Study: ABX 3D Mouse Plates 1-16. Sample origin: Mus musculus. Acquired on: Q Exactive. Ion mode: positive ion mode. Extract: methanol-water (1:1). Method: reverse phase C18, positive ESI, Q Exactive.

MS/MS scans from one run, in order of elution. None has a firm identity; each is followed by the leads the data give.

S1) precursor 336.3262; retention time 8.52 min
55.0548	27	C4H7+
57.0703	34	C4H9+
67.0546	50	C5H7+
69.0703	73	C5H9+
81.0702	99	C6H9+
83.0858	68	C6H11+
95.0857	100	C7H11+
97.1014	53	C7H13+
109.1012	58	C8H13+
121.1012	41	C9H13+
123.1169	45	C9H15+
135.1172	36	C10H15+
174.9906	25
189.0054	49
225.0428	24
301.2888	36	C22H37+ (H2O + NH3 lost)
319.2999	96	C22H39O+ (NH3 lost)
336.3265	64	C22H42NO+ (precursor)
ID: A weak lead: FA 22:2 amide, C22H41NO, [M+H]+.

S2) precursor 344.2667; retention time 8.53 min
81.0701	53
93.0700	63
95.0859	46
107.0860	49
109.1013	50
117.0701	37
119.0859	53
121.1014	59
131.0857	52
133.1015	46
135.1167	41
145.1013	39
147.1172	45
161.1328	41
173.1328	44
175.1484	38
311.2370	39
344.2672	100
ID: Composition C23H35O2+; not identified further. The selected precursor is its M+1 isotope peak.

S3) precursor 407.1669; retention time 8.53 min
57.0703	2
60.0448	3
84.0447	30	C4H6NO+
95.0854	4
113.0004	15
126.0551	100	C6H8NO2+
138.0552	15	C7H8NO2+
144.0661	16	C6H10NO3+
169.0266	32
186.0763	14	C8H12NO4+
204.0870	27	C8H14NO5+
342.8008	3
360.3261	5
ID: Best ion formula, uncertain: C16H27N2O10+.
Possible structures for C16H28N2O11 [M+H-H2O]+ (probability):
  NAGOS-2, CC(=O)NC1C(O)OC(CO)C(OC2OC(CO)C(O)C(O)C2NC(C)=O)C1O, p=0.36
  GlcpNAc-(1->3)-GalpNAc, CC(=O)NC1C(OC2C(O)C(CO)OC(O)C2NC(C)=O)OC(CO)C(O)C1O, p=0.08
  CC(=O)NC1C(O)OC(COC2OC(CO)C(O)C(O)C2NC(C)=O)C(O)C1O, p=0.04
  something else, p=0.52

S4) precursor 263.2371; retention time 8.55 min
57.0705	12	C4H9+
67.0547	26	C5H7+
81.0702	65	C6H9+
83.0858	9	C6H11+
93.0699	11	C7H9+
95.0858	68	C7H11+
107.0857	13	C8H11+
109.1013	44	C8H13+
119.0858	16	C9H11+
121.1012	14	C9H13+
123.1169	17	C9H15+
133.1016	12	C10H13+
147.1175	16	C11H15+
151.1486	10	C11H19+
161.1317	9	C12H17+
165.1646	10	C12H21+ (C6H10O lost)
245.2258	53	C18H29+ (H2O lost)
263.2374	100	C18H31O+ (precursor)
ID: Composition C18H31O+; not identified further.

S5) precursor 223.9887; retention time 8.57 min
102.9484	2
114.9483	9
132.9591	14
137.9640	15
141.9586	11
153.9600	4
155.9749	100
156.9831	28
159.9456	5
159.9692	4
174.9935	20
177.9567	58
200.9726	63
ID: Likely inorganic or metal-containing ion.

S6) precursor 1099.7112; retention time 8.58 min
60.0418	5
60.0448	23	C2H6NO+
87.8948	5
97.0289	4	C5H5O2+
126.0551	24	C6H8NO2+
138.0553	21	C7H8NO2+
144.0658	36	C6H10NO3+
146.9766	5
168.0653	7	C8H10NO3+
186.0767	53	C8H12NO4+
204.0869	100	C8H14NO5+
223.0287	5
282.2794	22	C18H36NO+
300.2894	8	C18H38NO2+
302.9938	6
554.5140	7
572.5248	20
ID: Best ion formula, uncertain: C54H103N2O20+.

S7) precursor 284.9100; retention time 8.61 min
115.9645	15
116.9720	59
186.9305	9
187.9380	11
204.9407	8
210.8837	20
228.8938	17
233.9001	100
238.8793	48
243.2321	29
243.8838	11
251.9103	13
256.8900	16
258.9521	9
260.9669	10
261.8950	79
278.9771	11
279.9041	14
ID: Likely inorganic or metal-containing ion.

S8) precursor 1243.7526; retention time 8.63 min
60.0449	8	C2H6NO+
74.9224	6
74.9952	6
126.0548	56	C6H8NO2+
138.0549	40	C7H8NO2+
144.0656	57	C6H10NO3+
150.1638	7
168.0658	42	C8H10NO3+
186.0763	94	C8H12NO4+
204.0870	100	C8H14NO5+
264.2698	15	C18H34N+
366.1402	49	C14H24NO10+
1130.8309	10
1225.5621	10
ID: [M+H]+ of C60H110N2O24; a weak lead is iGb4Cer t18:0/16:1, CCCCCCC=CCCCCCCCC(=O)NC(COC1OC(CO)C(OC2OC(CO)C(O)C(OC3OC(CO)C(O)C(OC4OC(CO)C(O)C(O)C4NC(C)=O)C3O)C2O)C(O)C1O)C(O)C(O)CCCCCCCCCCCCCC or something close to it. Class: Sphingolipids.

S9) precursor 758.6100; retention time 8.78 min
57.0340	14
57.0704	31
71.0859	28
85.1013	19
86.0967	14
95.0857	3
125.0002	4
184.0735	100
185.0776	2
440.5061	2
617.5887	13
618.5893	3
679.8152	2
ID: By mass alone: 86.0967 C5H12N+, 85.1013 C6H13+, 71.0859 C5H11+, 57.0704 C4H9+, 57.0340 C3H5O+. Ranked ion formulas (unconfirmed): C50H80NO4+ (72% of fragment height). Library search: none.

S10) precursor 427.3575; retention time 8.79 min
69.0703	13	C5H9+
81.0701	11	C6H9+
83.0858	5	C6H11+
97.1013	9	C7H13+
99.9212	5
107.0852	7	C8H11+
121.1012	6	C9H13+
135.1168	8	C10H15+
159.1564	6
255.2297	5
309.0891	5
427.3571	100	C29H47O2+ (precursor)
ID: Best ion formula, uncertain: C29H47O2+.
Possible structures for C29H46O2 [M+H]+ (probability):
  C=CC(CCC(C)C1CCC2C3CC(=O)C4CC(=O)CCC4(C)C3CCC12C)C(C)C, p=0.16
  CC(C)CC(O)CC(C)C1CCC2C3CC=C4C5(CC5)C(=O)CCC4(C)C3CCC12C, p=0.09
  CC(C)=CCC(O)C(C)C1CCC2C3CC=C4C(C)(C)C(=O)CCC4(C)C3CCC12C, p=0.04
  something else, p=0.71

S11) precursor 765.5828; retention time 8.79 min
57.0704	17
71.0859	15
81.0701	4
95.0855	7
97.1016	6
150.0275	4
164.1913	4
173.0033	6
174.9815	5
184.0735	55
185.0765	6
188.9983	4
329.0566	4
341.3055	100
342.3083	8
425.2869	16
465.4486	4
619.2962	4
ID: By mass alone: 97.1016 C7H13+, 95.0855 C7H11+, 71.0859 C5H11+, 57.0704 C4H9+. Formula: undetermined. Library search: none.

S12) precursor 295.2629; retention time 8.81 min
57.0704	25	C4H9+
67.0546	25	C5H7+
69.0703	52	C5H9+
81.0701	59	C6H9+
83.0857	52	C6H11+
95.0856	63	C7H11+
97.1013	48	C7H13+
107.0857	24	C8H11+
109.1013	48	C8H13+
121.1013	33	C9H13+
123.1170	28	C9H15+
133.1013	35	C10H13+
135.1169	28	C10H15+
147.1170	28	C11H15+
149.1326	29	C11H17+
161.1327	27	C12H17+
245.2266	100	C18H29+ (CH6O2 lost)
263.2371	73	C18H31O+ (CH4O lost)
ID: A weak lead: FA 18:1;O methyl ester, C19H36O3, [M+H-H2O]+.

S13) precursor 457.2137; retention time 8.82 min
142.0653	4	C10H8N+
170.0718	3
196.0869	3
246.1027	100	C16H12N3+
247.1087	17
441.1817	5	C28H21N6+ (CH4 lost)
457.2135	14	C29H25N6+ (precursor)
ID: Tentatively Sudan Black B, CC1(C)Nc2cccc3c(N=Nc4ccc(N=Nc5ccccc5)c5ccccc45)ccc(c23)N1 (C29H24N6, [M+H]+).
Possible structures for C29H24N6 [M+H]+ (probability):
  Sudan Black B, CC1(C)Nc2cccc3c(N=Nc4ccc(N=Nc5ccccc5)c5ccccc45)ccc(c23)N1, p=0.68
  CC1(C)Nc2cccc3ccc(N=Nc4ccc(N=Nc5ccccc5)c5ccccc45)c(c23)N1, p=0.08
  something else, p=0.24

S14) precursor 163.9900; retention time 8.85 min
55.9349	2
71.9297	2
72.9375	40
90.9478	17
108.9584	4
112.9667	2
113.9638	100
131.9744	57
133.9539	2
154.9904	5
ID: Likely inorganic or metal-containing ion.

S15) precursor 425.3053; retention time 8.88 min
57.0705	4	C4H9+
81.0701	32	C6H9+
84.9980	4
91.9562	5
93.0698	7	C7H9+
95.0857	25	C7H11+
97.1014	4	C7H13+
109.1012	17	C8H13+
121.1014	7	C9H13+
123.1173	8	C9H15+
135.1173	10	C10H15+
149.1324	8	C11H17+
167.0705	100	C9H11O3+
177.1640	6	C13H21+
181.0854	6	C10H13O3+
267.1622	4
329.9424	5
395.0966	4
ID: Likely formula C28H40O3 ([M+H]+, ion C28H41O3+).

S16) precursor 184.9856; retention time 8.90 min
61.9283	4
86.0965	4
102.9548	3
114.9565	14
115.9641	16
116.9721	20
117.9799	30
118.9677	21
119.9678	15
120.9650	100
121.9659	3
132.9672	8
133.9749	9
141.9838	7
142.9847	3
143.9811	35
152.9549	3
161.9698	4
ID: Likely inorganic or metal-containing ion.

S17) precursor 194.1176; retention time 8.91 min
58.0656	20	C3H8N+
70.9420	4
91.9306	1
107.0489	2
111.9684	14
112.9668	8
124.0871	1
129.9791	8
130.9777	2
135.0442	60	C8H7O2+ (C3H9N lost)
135.0911	1
148.9771	1
152.0817	2
194.1174	100	C11H16NO2+ (precursor)
ID: Likely formula C11H16NO2 ([M]+, ion C11H16NO2+).
Possible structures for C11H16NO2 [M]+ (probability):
  (4-carboxyphenyl)methyl-trimethylazanium, C[N+](C)(C)Cc1ccc(C(=O)O)cc1, p=0.50
  something else, p=0.50

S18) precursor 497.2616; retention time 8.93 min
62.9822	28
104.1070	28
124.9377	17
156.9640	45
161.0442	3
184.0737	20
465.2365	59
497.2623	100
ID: Mass differences fit CH4O to 465.2365. By mass alone: 104.1070 C5H14NO+. Formula: undetermined. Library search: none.

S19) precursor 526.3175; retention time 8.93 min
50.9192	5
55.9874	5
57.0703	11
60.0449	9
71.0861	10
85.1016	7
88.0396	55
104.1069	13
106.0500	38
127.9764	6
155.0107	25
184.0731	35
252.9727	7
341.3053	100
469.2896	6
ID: By mass alone: 106.0500 C3H8NO3+, 104.1069 C5H14NO+, 88.0396 C3H6NO2+, 85.1016 C6H13+, 71.0861 C5H11+, 60.0449 C2H6NO+, 57.0703 C4H9+. Ranked ion formulas (unconfirmed): C26H49NNaO6S+ (84% of fragment height). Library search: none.

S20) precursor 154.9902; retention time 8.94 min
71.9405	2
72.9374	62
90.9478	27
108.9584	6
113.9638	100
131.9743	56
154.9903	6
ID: Likely inorganic or metal-containing ion.

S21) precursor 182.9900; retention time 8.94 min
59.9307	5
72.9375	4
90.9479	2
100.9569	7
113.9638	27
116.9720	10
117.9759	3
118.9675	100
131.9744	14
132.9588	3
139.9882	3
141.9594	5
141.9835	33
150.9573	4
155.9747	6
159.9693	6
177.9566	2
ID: Likely inorganic or metal-containing ion.

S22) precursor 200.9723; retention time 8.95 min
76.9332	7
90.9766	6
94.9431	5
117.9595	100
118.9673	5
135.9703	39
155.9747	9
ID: Likely inorganic or metal-containing ion.

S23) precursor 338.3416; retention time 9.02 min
55.0548	21	C4H7+
57.0704	52	C4H9+
69.0703	59	C5H9+
71.0859	34	C5H11+
81.0701	39	C6H9+
83.0857	76	C6H11+
95.0856	45	C7H11+
97.1013	67	C7H13+
100.0758	24	C5H10NO+
109.1013	30	C8H13+
111.1169	30	C8H15+
114.0915	25	C6H12NO+
121.1013	28	C9H13+
135.1170	38	C10H15+
149.1326	25	C11H17+
303.3043	32	C22H39+ (H2O + NH3 lost)
321.3153	37	C22H41O+ (NH3 lost)
338.3419	100	C22H44NO+ (precursor)
ID: Likely formula C22H43NO ([M+H]+, ion C22H44NO+). Class: Fatty Acyls.

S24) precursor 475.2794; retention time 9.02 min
57.0705	11	C4H9+
71.0858	8	C5H11+
81.0699	3	C6H9+
83.0857	3	C6H11+
85.1014	6	C6H13+
95.0856	3	C7H11+
109.1020	2	C8H13+
134.9819	47	CH5NaO4P+
209.0188	9	C4H11NaO6P+
305.1293	3
306.1321	3
341.3055	27	C21H41O3+
342.3087	3
362.1959	5
381.2993	5	C21H42NaO4+ (CH3O3P lost)
443.2544	3	C21H41NaO6P+ (CH4O lost)
457.2688	4	C22H43NaO6P+ (H2O lost)
475.2802	100	C22H45NaO7P+ (precursor)
ID: [M+Na]+ of C22H45O7P; a weak lead is CCCCCCCCCCCCCCCCCC(=O)OCC(O)COP(=O)(O)OC or something close to it.
Possible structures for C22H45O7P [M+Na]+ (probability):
  CCCCCCCCCCCCCCCCCC(=O)OCC(O)COP(=O)(O)OC, p=0.57
  CCCCCCCCCCCCCCCCCC(=O)OC(CO)COP(=O)(O)OC (in silico), p=0.05
  something else, p=0.38

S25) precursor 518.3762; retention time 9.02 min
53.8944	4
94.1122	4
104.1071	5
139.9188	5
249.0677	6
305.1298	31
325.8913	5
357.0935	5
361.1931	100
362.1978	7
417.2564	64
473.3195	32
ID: Mass differences fit C2H7N to 473.3195. Ranked ion formulas (unconfirmed): C31H53NO3P+ (72% of fragment height). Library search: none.
